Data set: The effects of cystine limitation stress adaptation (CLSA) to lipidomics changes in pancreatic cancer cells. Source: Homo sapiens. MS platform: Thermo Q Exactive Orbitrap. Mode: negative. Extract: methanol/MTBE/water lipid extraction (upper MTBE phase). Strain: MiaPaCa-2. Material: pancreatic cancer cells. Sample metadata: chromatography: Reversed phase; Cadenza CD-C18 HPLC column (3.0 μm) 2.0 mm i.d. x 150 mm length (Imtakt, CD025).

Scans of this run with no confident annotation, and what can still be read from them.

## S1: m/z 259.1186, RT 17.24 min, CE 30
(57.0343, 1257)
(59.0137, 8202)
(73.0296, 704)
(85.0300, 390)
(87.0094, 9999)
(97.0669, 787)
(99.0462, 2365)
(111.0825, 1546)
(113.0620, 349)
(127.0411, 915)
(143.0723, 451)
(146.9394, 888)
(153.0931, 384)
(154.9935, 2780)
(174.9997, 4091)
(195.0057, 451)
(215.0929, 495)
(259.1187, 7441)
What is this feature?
Ion formula probably C12H19O6-. Estimated probability 0.82. The spectrum may be mixed.
Peak formulas, by exact mass: 57.0343 C3H5O-; 59.0137 C2H3O2-; 73.0296 C3H5O2-; 87.0094 C3H3O3-; 97.0669 C6H9O-; 99.0462 C5H7O2-; 111.0825 C7H11O-; 127.0411 C6H7O3-; 143.0723 C7H11O3-; 215.0929 C10H15O5- (loss of C2H4O); 259.1187 C12H19O6- precursor

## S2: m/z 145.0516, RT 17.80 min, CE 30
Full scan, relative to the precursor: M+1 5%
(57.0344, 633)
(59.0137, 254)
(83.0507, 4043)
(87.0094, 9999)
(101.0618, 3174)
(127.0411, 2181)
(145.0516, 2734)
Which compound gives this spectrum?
Ion formula probably C6H9O4-. Estimated probability 0.90.
Peak formulas, by exact mass: 57.0344 C3H5O- (loss of C3H4O3); 83.0507 C5H7O- (loss of CH2O3); 87.0094 C3H3O3- (loss of C3H6O); 101.0618 C5H9O2- (loss of CO2); 127.0411 C6H7O3- (loss of H2O); 145.0516 C6H9O4- precursor

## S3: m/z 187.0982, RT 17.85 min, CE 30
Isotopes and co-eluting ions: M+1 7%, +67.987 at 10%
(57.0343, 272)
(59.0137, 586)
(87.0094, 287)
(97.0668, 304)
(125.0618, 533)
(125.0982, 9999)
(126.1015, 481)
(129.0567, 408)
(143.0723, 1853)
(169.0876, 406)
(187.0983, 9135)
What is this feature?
Ion formula probably C9H15O4-. The call may need more than this one scan. Estimated probability 0.71.
Peak formulas, by exact mass: 59.0137 C2H3O2-; 125.0618 C7H9O2- (loss of C2H6O2); 125.0982 C8H13O- (loss of CH2O3); 129.0567 C6H9O3- (loss of C3H6O); 143.0723 C7H11O3- (loss of C2H4O); 169.0876 C9H13O3- (loss of H2O); 187.0983 C9H15O4- precursor

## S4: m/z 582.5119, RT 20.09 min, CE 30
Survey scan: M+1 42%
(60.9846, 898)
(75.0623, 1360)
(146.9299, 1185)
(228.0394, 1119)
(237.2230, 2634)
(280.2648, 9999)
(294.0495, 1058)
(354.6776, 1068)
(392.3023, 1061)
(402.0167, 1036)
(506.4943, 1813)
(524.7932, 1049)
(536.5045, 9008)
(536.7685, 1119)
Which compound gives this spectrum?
Candidate ion formulas, none certain: C35H68NO5- (47% of fragment height). Under C35H68NO5-: assigned ions: 536.5045 C34H66NO3-, 506.4943 C33H64NO2-, 280.2648 C18H34NO-, 237.2230 C16H29O-.

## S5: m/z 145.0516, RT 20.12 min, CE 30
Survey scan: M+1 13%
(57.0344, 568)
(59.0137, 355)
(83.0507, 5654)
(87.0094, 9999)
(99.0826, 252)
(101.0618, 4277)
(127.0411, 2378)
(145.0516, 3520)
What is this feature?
Ion formula probably C6H9O4-. Estimated probability 0.90.
Peak formulas, by exact mass: 57.0344 C3H5O- (loss of C3H4O3); 83.0507 C5H7O- (loss of CH2O3); 87.0094 C3H3O3- (loss of C3H6O); 101.0618 C5H9O2- (loss of CO2); 127.0411 C6H7O3- (loss of H2O); 145.0516 C6H9O4- precursor

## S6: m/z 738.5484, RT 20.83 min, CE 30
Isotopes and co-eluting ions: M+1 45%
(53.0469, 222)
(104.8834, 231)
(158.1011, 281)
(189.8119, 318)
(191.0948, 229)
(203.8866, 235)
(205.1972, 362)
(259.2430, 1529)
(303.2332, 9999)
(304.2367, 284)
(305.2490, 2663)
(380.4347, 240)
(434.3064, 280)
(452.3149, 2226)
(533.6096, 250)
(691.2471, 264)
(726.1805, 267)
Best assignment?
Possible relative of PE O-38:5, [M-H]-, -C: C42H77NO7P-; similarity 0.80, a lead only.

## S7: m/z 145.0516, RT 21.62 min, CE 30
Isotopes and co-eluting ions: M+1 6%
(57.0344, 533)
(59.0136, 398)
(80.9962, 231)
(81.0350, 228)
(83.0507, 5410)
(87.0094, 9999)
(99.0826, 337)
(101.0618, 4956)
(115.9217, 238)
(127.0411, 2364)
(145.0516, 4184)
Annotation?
Ion formula probably C6H9O4-. Estimated probability 0.90.
Peak formulas, by exact mass: 57.0344 C3H5O- (loss of C3H4O3); 83.0507 C5H7O- (loss of CH2O3); 87.0094 C3H3O3- (loss of C3H6O); 101.0618 C5H9O2- (loss of CO2); 127.0411 C6H7O3- (loss of H2O); 145.0516 C6H9O4- precursor

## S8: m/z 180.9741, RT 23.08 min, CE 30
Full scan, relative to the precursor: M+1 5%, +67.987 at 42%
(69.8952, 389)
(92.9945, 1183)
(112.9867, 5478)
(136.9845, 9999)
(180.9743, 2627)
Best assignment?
Likely inorganic or metal-containing ion. Estimated probability 0.80.
